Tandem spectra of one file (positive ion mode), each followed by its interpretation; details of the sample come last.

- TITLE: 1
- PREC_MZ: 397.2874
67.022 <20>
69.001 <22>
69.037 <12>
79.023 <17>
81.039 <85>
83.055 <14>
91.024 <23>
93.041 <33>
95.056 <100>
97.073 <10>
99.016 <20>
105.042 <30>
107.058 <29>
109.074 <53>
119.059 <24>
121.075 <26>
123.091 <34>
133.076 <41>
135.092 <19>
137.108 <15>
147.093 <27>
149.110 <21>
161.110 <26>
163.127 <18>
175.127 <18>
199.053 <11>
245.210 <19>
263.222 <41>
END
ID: By mass alone: 137.108 C8H13N2+, 133.076 C8H9N2+, 123.091 C7H11N2+. Observed at 314 s.

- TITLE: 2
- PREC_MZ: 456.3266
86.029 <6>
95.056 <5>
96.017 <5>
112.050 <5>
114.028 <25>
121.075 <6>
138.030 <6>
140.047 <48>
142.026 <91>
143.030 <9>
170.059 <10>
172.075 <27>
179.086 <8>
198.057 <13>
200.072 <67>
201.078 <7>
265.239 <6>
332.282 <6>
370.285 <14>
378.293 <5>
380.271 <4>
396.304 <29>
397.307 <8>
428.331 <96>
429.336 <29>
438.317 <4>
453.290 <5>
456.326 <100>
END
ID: Mass differences fit CO to 428.331, C2H4O2 to 396.304. By mass alone: 121.075 C7H9N2+, 112.050 C4H6N3O+. Observed at 344 s.

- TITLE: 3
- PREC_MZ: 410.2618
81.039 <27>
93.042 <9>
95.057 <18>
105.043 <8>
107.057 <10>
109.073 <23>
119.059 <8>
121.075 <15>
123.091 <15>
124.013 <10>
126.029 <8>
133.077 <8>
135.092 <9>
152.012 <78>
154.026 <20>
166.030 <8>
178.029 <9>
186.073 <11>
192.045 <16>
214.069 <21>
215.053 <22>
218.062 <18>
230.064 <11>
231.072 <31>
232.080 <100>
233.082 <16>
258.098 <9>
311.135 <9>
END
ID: By mass alone: 135.092 C8H11N2+, 123.091 C7H11N2+. Observed at 336 s.

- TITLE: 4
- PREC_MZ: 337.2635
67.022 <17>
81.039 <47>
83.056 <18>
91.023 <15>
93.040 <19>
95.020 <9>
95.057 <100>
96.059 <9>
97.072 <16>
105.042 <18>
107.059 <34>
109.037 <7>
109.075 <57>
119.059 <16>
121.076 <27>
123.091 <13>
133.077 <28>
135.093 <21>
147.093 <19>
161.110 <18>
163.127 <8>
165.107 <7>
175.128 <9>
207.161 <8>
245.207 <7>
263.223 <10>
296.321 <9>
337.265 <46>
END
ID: By mass alone: 121.076 C7H9N2+. Observed at 346 s.

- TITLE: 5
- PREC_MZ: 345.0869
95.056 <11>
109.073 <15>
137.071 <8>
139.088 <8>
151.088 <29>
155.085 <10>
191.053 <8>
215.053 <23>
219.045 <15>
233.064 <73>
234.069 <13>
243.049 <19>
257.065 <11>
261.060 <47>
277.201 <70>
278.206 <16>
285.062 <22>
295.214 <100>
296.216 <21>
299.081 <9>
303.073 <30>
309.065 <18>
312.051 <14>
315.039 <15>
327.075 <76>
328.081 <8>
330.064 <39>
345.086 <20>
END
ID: Mass differences fit H2O to 327.075, 2 H2O to 309.065. By mass alone: 155.085 C12H11+, 137.071 C7H9N2O+. Observed at 324 s.

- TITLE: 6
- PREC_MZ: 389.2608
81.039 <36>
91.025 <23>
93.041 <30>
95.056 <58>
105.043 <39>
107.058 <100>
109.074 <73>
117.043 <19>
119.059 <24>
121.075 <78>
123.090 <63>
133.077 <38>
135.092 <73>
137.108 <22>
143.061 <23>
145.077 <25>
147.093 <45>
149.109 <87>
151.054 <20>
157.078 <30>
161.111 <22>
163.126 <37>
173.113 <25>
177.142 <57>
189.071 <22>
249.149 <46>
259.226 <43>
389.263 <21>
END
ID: By mass alone: 143.061 C9H7N2+, 135.092 C8H11N2+. Observed at 347 s.

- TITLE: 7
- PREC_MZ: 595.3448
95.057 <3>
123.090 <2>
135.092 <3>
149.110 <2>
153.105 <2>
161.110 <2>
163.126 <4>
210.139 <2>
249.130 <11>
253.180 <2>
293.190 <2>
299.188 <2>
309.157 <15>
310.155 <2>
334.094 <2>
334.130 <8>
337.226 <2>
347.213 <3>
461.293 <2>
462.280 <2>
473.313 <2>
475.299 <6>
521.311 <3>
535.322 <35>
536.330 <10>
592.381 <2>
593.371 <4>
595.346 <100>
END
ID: Mass differences fit C2H4O2 to 535.322. By mass alone: 135.092 C8H11N2+. Observed at 327 s.

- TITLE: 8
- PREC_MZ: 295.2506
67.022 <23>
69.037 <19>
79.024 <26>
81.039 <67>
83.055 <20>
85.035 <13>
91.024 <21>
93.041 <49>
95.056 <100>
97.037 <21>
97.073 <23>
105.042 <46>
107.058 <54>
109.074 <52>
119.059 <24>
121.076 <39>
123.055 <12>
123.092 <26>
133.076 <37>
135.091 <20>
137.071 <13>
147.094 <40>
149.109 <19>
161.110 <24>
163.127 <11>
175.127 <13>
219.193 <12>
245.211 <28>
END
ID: By mass alone: 137.071 C7H9N2O+, 135.091 C8H11N2+, 123.092 C7H11N2+, 121.076 C7H9N2+. Observed at 354 s.

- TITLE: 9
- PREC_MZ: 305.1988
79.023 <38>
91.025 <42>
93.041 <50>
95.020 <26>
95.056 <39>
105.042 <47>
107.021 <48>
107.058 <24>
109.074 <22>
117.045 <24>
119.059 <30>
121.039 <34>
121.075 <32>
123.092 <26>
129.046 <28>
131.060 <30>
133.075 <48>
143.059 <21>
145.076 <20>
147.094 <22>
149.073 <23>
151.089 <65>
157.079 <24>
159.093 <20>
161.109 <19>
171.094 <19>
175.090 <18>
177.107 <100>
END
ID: By mass alone: 145.076 C9H9N2+, 133.075 C8H9N2+, 131.060 C8H7N2+, 123.092 C7H11N2+. Observed at 308 s.

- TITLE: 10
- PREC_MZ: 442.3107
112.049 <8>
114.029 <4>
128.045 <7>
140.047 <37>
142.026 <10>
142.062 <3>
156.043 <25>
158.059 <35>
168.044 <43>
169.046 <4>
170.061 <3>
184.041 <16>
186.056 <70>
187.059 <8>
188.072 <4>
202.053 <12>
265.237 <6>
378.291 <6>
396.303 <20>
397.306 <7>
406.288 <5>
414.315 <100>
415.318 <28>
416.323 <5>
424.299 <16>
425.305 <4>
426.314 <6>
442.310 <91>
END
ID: Mass differences fit H2O to 424.299, CO to 414.315, CH2O2 to 396.303. Observed at 325 s.

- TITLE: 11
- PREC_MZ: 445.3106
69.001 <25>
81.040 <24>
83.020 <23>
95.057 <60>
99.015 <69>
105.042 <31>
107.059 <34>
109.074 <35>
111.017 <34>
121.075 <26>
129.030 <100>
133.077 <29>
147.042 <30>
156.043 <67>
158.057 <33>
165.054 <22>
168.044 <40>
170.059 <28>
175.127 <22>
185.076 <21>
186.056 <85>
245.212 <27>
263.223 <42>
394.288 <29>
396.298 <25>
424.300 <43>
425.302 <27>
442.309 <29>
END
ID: Unknown. Observed at 315 s.

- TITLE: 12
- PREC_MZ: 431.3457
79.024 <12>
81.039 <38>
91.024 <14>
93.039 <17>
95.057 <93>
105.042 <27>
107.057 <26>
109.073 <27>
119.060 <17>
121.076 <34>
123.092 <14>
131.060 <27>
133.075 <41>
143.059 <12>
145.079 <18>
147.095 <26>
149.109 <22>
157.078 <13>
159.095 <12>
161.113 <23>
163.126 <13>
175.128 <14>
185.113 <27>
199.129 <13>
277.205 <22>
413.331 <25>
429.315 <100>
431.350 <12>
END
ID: By mass alone: 133.075 C8H9N2+, 131.060 C8H7N2+, 123.092 C7H11N2+, 121.076 C7H9N2+, 119.060 C7H7N2+. Observed at 332 s.

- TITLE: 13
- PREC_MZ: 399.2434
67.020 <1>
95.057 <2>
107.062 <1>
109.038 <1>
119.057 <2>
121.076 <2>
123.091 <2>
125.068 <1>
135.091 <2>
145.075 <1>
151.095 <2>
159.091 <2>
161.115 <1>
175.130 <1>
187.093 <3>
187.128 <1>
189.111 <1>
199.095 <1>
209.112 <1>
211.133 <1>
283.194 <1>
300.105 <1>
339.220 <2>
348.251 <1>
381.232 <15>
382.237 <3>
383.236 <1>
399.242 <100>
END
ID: Tentative formulas, best first: C19H35N4O3S+ (60% of fragment height). Mass differences fit H2O to 381.232. By mass alone: 159.091 C10H11N2+, 135.091 C8H11N2+, 123.091 C7H11N2+, 121.076 C7H9N2+. Observed at 343 s.

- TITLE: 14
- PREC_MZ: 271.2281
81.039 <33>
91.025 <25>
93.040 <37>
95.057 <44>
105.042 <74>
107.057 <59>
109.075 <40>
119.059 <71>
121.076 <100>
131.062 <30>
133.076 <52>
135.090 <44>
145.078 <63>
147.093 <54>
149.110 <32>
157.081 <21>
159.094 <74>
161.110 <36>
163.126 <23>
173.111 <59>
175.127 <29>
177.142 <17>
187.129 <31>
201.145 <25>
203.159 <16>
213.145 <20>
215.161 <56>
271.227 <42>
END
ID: No confident match or formula. Observed at 326 s.

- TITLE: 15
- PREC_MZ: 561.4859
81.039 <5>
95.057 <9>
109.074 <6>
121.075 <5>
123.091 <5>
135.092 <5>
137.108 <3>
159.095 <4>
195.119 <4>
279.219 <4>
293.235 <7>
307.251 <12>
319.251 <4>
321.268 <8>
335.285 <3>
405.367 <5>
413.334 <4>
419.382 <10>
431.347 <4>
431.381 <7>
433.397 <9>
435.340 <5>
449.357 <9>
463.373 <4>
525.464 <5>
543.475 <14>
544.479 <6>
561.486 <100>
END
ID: Mass differences fit H2O to 543.475, 2 H2O to 525.464. By mass alone: 137.108 C8H13N2+, 123.091 C7H11N2+, 121.075 C7H9N2+. Observed at 316 s.

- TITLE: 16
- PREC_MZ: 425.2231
95.056 <6>
107.058 <5>
131.060 <9> (C8H7N2+)
133.075 <4> (C8H9N2+)
140.991 <10>
145.076 <4>
147.093 <4>
155.063 <7>
157.078 <6>
166.029 <14>
171.094 <4>
187.090 <5>
197.113 <11>
199.128 <5>
225.146 <4>
269.212 <5>
285.172 <4>
317.169 <5>
335.179 <6> (C26H23+ (C2H6N2O2 lost))
391.289 <6>
407.212 <100> (C28H27N2O+ (H2O lost))
408.215 <29>
409.224 <8>
409.335 <57>
410.336 <10>
422.286 <4>
423.207 <8>
425.223 <66> (precursor)
END
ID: Best ion formula, uncertain: C28H29N2O2+. Confidence 0.59. Observed at 301 s.

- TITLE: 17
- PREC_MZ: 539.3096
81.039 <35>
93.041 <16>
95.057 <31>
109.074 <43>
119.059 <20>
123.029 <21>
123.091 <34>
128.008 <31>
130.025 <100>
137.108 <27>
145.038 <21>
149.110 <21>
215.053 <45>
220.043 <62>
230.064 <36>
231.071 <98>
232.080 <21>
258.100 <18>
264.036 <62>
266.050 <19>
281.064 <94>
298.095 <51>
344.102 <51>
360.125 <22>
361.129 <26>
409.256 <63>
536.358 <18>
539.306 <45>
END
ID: No confident match or formula. Observed at 314 s.

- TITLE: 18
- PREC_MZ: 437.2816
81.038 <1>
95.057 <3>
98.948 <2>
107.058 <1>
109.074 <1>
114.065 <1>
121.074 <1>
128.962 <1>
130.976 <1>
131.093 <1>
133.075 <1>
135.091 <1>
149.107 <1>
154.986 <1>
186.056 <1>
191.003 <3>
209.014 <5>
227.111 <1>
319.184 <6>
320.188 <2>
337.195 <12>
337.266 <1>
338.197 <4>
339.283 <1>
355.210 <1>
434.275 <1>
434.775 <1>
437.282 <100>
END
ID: By mass alone: 149.107 C9H13N2+, 133.075 C8H9N2+, 114.065 C4H8N3O+. Observed at 321 s.

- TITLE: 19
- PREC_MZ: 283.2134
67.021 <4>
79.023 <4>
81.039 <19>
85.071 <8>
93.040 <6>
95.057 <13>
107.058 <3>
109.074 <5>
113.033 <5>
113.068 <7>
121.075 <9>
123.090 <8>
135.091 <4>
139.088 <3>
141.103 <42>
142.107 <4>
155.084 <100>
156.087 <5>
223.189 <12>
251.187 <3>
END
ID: By mass alone: 141.103 C7H13N2O+, 121.075 C7H9N2+. Observed at 333 s.

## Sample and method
Organism or sample type: Suillus umbonatus
Instrument: impact HD
Setting: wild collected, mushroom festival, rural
Extract: methanol
Material: mushroom fruiting body tissue
Dataset: Mount Pisgah Mushrooms 2019 Samples
MassIVE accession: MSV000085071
